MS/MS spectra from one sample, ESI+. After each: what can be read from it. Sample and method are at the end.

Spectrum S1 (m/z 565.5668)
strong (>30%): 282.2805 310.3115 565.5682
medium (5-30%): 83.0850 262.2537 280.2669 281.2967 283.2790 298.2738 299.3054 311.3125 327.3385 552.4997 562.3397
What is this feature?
Low-mass fragments fit 83.0850 C6H11+. No confident formula. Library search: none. tR 8.9 min.

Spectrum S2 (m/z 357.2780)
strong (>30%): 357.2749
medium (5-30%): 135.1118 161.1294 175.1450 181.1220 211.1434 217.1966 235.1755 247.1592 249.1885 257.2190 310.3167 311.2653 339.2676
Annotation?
Best ion formula, uncertain: C24H37O2+. tR 8.9 min.

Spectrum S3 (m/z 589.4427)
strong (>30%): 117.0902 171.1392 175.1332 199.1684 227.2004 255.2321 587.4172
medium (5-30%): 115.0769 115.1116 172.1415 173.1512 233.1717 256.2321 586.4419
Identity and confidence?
Best ion formula, uncertain: C36H61O6+. A better scan would help confirm this. tR 8.8 min.

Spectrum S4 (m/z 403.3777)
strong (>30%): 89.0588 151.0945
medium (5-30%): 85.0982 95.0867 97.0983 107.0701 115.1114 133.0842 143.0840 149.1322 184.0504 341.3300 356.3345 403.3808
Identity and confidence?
Composition C24H51O4+; not identified further. A better scan would help confirm this. Some main peaks are unassigned, so the spectrum may be mixed. tR 8.6 min.

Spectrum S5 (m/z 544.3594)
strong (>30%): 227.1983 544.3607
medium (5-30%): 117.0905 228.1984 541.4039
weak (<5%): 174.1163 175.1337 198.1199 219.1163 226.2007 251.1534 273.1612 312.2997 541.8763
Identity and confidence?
Low-mass fragments fit 117.0905 C6H13O2+. No confident formula. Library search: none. tR 8.7 min.

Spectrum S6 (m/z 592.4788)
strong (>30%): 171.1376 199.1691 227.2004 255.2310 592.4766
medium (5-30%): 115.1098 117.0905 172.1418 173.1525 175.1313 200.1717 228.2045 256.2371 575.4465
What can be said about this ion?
Low-mass fragments fit 171.1376 C10H19O2+, 117.0905 C6H13O2+. No confident formula. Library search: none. tR 8.8 min.

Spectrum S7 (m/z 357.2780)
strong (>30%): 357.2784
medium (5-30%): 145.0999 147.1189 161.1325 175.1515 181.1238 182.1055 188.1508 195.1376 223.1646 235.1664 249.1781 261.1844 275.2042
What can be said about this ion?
Best ion formula, uncertain: C24H37O2+. tR 8.9 min.

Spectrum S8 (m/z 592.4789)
strong (>30%): 199.1689 [C12H23O2+] 227.2000 [C14H27O2+] 592.4775 [C32H66NO8+ (precursor)]
medium (5-30%): 117.0895 [C6H13O2+] 171.1373 [C10H19O2+] 200.1732 228.2039 255.2315 [C16H31O2+] 311.2960
weak (<5%): 115.1120 175.1309 256.2334 339.3308 575.4500 [C32H63O8+ loss of NH3]
Identity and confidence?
Best ion formula, uncertain: C32H66NO8+. This ion alone may not settle the call. tR 8.7 min.

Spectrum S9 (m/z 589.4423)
strong (>30%): 171.1378 [C10H19O2+] 199.1683 [C12H23O2+] 227.2007 255.2311 [C16H31O2+]
medium (5-30%): 115.1107 [C7H15O+] 117.0899 [C6H13O2+] 175.1324 [C9H19O3+] 200.1712 228.2038 233.1748 586.4366 587.4180
weak (<5%): 256.2324 575.4476
Which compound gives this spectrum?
Best ion formula, uncertain: C36H61O6+. A better scan would help confirm this. tR 8.7 min.

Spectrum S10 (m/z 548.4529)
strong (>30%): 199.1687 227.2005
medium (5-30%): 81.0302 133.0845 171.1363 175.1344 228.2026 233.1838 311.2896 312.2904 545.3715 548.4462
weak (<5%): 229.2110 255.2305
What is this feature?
Composition C30H62NO7+; not identified further. tR 8.8 min.

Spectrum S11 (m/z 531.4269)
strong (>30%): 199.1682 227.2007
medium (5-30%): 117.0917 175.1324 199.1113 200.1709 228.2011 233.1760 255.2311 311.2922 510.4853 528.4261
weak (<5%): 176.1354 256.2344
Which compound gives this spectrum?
Composition C30H59O7+; not identified further. A better scan would help confirm this. tR 8.8 min.

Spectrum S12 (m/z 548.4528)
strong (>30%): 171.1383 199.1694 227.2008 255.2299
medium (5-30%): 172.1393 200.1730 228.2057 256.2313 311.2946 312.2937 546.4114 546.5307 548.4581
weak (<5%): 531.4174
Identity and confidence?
Best ion formula, uncertain: C30H62NO7+. A better scan would help confirm this. tR 8.8 min.

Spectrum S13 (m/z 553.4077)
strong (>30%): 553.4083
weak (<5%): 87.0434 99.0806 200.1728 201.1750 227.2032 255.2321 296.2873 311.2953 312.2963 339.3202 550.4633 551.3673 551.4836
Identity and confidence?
Low-mass fragments fit 99.0806 C6H11O+, 87.0434 C4H7O2+. No confident formula. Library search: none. tR 8.8 min.

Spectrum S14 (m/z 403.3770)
strong (>30%): 89.0582 151.0964 [C6H15O4+]
medium (5-30%): 85.1006 [C6H13+] 107.0685 111.1143 133.0858 152.1001 403.3752 [C24H51O4+ (precursor)]
weak (<5%): 133.0631 141.1609 155.1814 157.1223 [C9H17O2+] 169.1913 221.1543
What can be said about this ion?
C24H51O4+; most likely C24H50O4 as [M+H]+. No structure assigned. A better scan would help confirm this. tR 8.6 min.
Possible structures for C24H50O4 [M+H]+ (probability): 2-[2-(2-octadecoxyethoxy)ethoxy]ethanol, CCCCCCCCCCCCCCCCCCOCCOCCOCCO (31%) | none of these (69%)

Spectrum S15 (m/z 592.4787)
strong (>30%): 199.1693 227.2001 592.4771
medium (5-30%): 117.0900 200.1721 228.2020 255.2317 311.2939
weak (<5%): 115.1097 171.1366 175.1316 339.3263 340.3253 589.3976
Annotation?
Best ion formula, uncertain: C32H66NO8+. This ion alone may not settle the call. tR 8.7 min.

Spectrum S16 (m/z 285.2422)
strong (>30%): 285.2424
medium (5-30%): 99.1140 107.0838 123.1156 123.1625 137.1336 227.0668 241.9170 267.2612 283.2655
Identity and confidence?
Best ion formula, uncertain: C17H33O3+. May be an in-source fragment. tR 8.9 min.

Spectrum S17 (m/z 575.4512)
strong (>30%): 171.1376 [C10H19O2+] 199.1683 [C12H23O2+] 227.1997 [C14H27O2+] 255.2319
medium (5-30%): 200.1729 228.2042
weak (<5%): 117.0571 172.1397 175.1328 229.2103 256.2307 283.2686 339.3264 573.3704
What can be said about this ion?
Best ion formula, uncertain: C32H63O8+. A better scan would help confirm this. tR 8.7 min.

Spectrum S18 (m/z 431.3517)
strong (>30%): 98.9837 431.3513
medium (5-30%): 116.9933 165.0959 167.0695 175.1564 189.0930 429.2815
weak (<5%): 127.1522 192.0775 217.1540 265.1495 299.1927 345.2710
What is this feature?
Best ion formula, uncertain: C28H47O3+. A better scan would help confirm this. Some main peaks are unassigned, so the spectrum may be mixed. tR 9.0 min.

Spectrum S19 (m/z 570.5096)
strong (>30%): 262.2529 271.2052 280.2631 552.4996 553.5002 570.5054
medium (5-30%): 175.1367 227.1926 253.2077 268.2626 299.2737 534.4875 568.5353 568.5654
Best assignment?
Composition C34H68NO5+; not identified further. A better scan would help confirm this. tR 8.9 min.

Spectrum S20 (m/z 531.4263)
strong (>30%): 171.1358 199.1688 [C12H23O2+] 227.1995 [C14H27O2+]
medium (5-30%): 108.0819 117.0907 [C6H13O2+] 118.0952 137.1067 172.1393 175.1311 [C9H19O3+] 200.1728 228.2041 255.2326 311.2969 479.3816
Annotation?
Best ion formula, uncertain: C30H59O7+. A better scan would help confirm this. tR 8.8 min.

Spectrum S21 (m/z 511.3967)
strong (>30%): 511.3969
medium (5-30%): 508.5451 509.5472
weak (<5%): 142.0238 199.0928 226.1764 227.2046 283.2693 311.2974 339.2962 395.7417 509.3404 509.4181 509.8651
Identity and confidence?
Best ion formula, uncertain: C28H56NaO6+. A better scan would help confirm this. tR 8.7 min.

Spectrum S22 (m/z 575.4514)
strong (>30%): 171.1362 [C10H19O2+] 199.1686 [C12H23O2+] 227.2003 [C14H27O2+] 255.2300 [C16H31O2+]
medium (5-30%): 172.1398 200.1723 228.2026 256.2364 273.2211 [C19H29O+] 311.2970
weak (<5%): 175.1297 283.2592 339.3245 573.4885
What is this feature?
Best ion formula, uncertain: C32H63O8+. A better scan would help confirm this. tR 8.8 min.

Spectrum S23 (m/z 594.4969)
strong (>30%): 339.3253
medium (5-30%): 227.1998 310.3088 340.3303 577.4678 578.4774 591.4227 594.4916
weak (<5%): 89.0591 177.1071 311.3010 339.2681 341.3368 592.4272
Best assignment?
Neutral losses: NH3 to 577.4678. Ranked ion formulas (unconfirmed): C38H64N3O2+, score 0.67. Under C38H64N3O2+: fragment formulas: 577.4678 C38H61N2O2+, 339.3253 C22H43O2+, 310.3088 C20H40NO+, 227.1998 C14H27O2+. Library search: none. tR 8.7 min.

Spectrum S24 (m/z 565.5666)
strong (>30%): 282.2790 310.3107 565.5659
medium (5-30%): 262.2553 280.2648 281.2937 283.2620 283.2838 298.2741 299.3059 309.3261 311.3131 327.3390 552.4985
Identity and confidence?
Best ion formula, uncertain: C36H73N2O2+. tR 8.9 min.

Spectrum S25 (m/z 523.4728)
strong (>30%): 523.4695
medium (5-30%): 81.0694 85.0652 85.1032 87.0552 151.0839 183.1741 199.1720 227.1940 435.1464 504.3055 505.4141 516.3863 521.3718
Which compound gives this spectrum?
Low-mass fragments fit 87.0552 C3H7N2O+, 81.0694 C6H9+. No confident formula. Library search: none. tR 8.9 min.

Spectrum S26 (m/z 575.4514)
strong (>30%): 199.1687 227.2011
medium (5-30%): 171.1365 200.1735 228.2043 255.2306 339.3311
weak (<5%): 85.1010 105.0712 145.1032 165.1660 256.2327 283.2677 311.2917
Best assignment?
Best ion formula, uncertain: C32H63O8+. A better scan would help confirm this. tR 8.7 min.

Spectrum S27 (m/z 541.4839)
strong (>30%): 285.2414 [C17H33O3+] 313.2725 [C19H37O3+] 523.4778
medium (5-30%): 83.0837 85.0989 117.0913 [C6H13O2+] 171.1364 [C10H19O2+] 238.2525 283.2811 286.2426 299.2556 [C18H35O3+] 314.2759 524.4791 539.4230
What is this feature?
C33H65O5+; most likely C33H64O5 as [M+H]+. No structure assigned. A better scan would help confirm this. tR 9.0 min.

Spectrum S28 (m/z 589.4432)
strong (>30%): 171.1368 [C10H19O2+] 199.1692 [C12H23O2+] 227.2000 [C14H27O2+] 255.2305 [C16H31O2+]
medium (5-30%): 115.1102 [C7H15O+] 117.0900 [C6H13O2+] 172.1405 173.1531 [C10H21O2+] 175.1330 233.1741 [C12H25O4+] 256.2358 575.4505 586.4343 587.4079
What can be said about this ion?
Best ion formula, uncertain: C36H61O6+. A better scan would help confirm this. tR 8.8 min.

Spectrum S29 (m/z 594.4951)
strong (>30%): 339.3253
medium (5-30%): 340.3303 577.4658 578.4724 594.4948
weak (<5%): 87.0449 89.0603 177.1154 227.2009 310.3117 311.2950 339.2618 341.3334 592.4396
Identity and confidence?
C32H68NO8+; most likely C32H64O8 as [M+NH4]+. No structure assigned. Some main peaks are unassigned, so the spectrum may be mixed. tR 8.7 min.

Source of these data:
Source: Homo sapiens
MS platform: maXis impact HD
Material: stool (fecal swab)
Method: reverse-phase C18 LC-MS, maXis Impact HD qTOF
Extract: 90% ethanol-water
Data set: American Gut Phase 1 - Metabolomics
Repository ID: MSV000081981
